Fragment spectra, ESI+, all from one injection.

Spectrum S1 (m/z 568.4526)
568.453	100	C33H62NO6+ (precursor)
368.350	68	C23H46NO2+
369.351	12
311.293	10	C20H39O2+
169.081	7
312.294	4
126.135	4
297.201	4
163.108	4
109.100	4	C8H13+
311.141	4
277.211	4
102.092	3
197.117	3
Annotation: Tentative composition C33H62NO6+. Observed at 32.4 min.

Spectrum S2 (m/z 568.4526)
102.090	100	C5H12NO+
368.350	79	C23H46NO2+
311.291	70	C20H39O2+
123.116	41	C9H15+
369.349	28
69.068	17
128.107	14
85.064	10	C5H9O+
88.075	10	C4H10NO+
191.176	9
395.365	9
85.082	9
312.292	9
89.077	8
Annotation: Tentative composition C33H62NO6+. Observed at 32.4 min.
Chance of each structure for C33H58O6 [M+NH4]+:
Cholestanyl glucoside, CC(C)CCCC(C)C1CCC2C3CCC4CC(OC5OC(CO)C(O)C(O)C5O)CCC4(C)C3CCC12C, p=13%
CC(C)CCCC(C)C1CCC2C3CCC4CC(OC5(CO)OC(CO)C(O)C5O)CCC4(C)C3CCC12C, p=4%
something else, p=83%

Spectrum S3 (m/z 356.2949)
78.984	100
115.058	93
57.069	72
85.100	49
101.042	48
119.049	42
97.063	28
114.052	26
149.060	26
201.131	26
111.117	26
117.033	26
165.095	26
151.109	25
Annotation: Fragments with one fitting formula: 111.117 C8H15+, 85.100 C6H13+, 57.069 C4H9+. Formula: undetermined. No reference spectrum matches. Observed at 32.5 min.

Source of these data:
Species: Brachypodium distachyon
Instrument: 6520 Quadrupole Time-of-Flight LC/MS
Preparation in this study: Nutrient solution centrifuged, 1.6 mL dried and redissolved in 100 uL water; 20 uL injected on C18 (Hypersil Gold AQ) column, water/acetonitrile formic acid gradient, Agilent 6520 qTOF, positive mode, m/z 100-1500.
Material: plant growth solution
Strain: Bd21 and SBW25
Project: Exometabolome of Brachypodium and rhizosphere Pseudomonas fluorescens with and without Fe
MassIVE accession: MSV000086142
